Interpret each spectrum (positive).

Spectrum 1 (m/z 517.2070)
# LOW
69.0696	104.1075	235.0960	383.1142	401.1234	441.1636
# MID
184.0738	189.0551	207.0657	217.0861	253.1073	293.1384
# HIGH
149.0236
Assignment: C27H33O10+; most likely C27H32O10 as [M+H]+. No structure assigned. Estimated probability 0.71. Eluted at 16.4 min.
Peak assignments: 401.1234 = C21H21O8+ (C6H12O2 lost) | 293.1384 = C16H21O5+ | 253.1073 = C13H17O5+ | 235.0960 = C13H15O4+ | 217.0861 = C13H13O3+ | 207.0657 = C11H11O4+ | 189.0551 = C11H9O3+ | 184.0738 = C9H12O4+• | 149.0236 = C8H5O3+ | 69.0696 = C5H9+

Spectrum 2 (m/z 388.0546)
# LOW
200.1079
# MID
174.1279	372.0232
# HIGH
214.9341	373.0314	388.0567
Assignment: Low-mass fragments fit 174.1279 C12H16N+. Ranked ion formulas (unconfirmed): C19H19BrNO3+ 0.17. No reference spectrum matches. Eluted at 16.4 min.

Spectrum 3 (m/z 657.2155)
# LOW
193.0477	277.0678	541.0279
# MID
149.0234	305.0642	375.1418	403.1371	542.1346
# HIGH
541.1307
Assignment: C31H38NaO14+; most likely C31H38O14 as [M+Na]+. No structure assigned. Estimated probability 0.80. Eluted at 16.3 min.
Peak assignments: 541.1307 = C25H26NaO12+ (C6H12O2 lost) | 403.1371 = C19H24NaO8+ | 375.1418 = C18H24NaO7+ | 305.0642 = C13H14NaO7+ | 277.0678 = C12H14NaO6+ | 193.0477 = C8H10NaO4+ | 149.0234 = C8H5O3+

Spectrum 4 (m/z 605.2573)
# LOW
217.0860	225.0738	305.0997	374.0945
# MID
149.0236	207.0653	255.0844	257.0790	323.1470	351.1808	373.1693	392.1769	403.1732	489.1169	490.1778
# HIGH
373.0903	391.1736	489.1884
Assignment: Tentative composition C29H42NaO12+. Estimated probability 0.64. Eluted at 16.4 min.
Peak assignments: 403.1732 = C20H28NaO7+ | 391.1736 = C19H28NaO7+ | 373.0903 = C17H18NaO8+ | 351.1808 = C19H27O6+ | 323.1470 = C15H24NaO6+ | 305.0997 = C14H18NaO6+ | 257.0790 = C13H14NaO4+ | 255.0844 = C10H16NaO6+ | 225.0738 = C9H14NaO5+ | 217.0860 = C13H13O3+ | 207.0653 = C11H11O4+ | 149.0236 = C8H5O3+

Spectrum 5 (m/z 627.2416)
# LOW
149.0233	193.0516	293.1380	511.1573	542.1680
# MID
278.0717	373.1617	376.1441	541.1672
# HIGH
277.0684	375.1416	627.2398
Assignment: C31H40NaO12+; most likely C31H40O12 as [M+Na]+. No structure assigned. Estimated probability 0.89. Eluted at 16.5 min.
Peak assignments: 627.2398 = C31H40NaO12+ precursor | 541.1672 = C26H30NaO11+ (C5H10O lost) | 511.1573 = C25H28NaO10+ (C6H12O2 lost) | 375.1416 = C18H24NaO7+ | 373.1617 = C19H26NaO6+ | 293.1380 = C16H21O5+ | 277.0684 = C12H14NaO6+ | 149.0233 = C8H5O3+

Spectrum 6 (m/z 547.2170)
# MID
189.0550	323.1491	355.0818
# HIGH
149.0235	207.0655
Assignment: Tentative composition C28H35O11+. Estimated probability 0.58. Eluted at 16.2 min.
Peak assignments: 355.0818 = C19H15O7+ (C9H20O4 lost) | 323.1491 = C17H23O6+ | 207.0655 = C11H11O4+ | 189.0550 = C11H9O3+ | 149.0235 = C8H5O3+

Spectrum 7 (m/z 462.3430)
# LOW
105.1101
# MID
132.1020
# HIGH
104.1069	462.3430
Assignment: Tentatively LDGCC 14:0, CCCCCCCCCCCCCC(=O)OCC(O)COC(OCC[N+](C)(C)C)C(=O)[O-] or a related isomer (C24H47NO7, [M+H]+). Estimated probability 0.63. Eluted at 16.2 min.
Chance of each structure for C24H47NO7 [M+H]+: 0.63 LDGCC 14:0, CCCCCCCCCCCCCC(=O)OCC(O)COC(OCC[N+](C)(C)C)C(=O)[O-] | 0.37 none of these
Peak assignments: 462.3430 = C24H48NO7+ precursor | 132.1020 = C6H14NO2+ | 104.1069 = C5H14NO+

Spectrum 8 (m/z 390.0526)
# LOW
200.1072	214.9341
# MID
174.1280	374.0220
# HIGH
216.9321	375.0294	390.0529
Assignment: Ranked ion formulas (unconfirmed): C14H17ClN3O6S+ 0.69. The first would be C14H16ClN3O6S as [M+H]+. Under C14H17ClN3O6S+: peaks explained: 374.0220 C13H13ClN3O6S+, 216.9321 C2H2ClN2O6S+, 200.1072 C13H14NO+, 174.1280 C12H16N+. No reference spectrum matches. Eluted at 16.3 min.

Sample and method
Source given for the study: environmental samples
Instrument: Q Exactive
Preparation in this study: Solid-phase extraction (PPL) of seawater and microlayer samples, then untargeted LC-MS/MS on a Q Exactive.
Material: total organic matter
Setting: seaspray mesocosm
Extract: solid-phase extraction (PPL)
Dataset: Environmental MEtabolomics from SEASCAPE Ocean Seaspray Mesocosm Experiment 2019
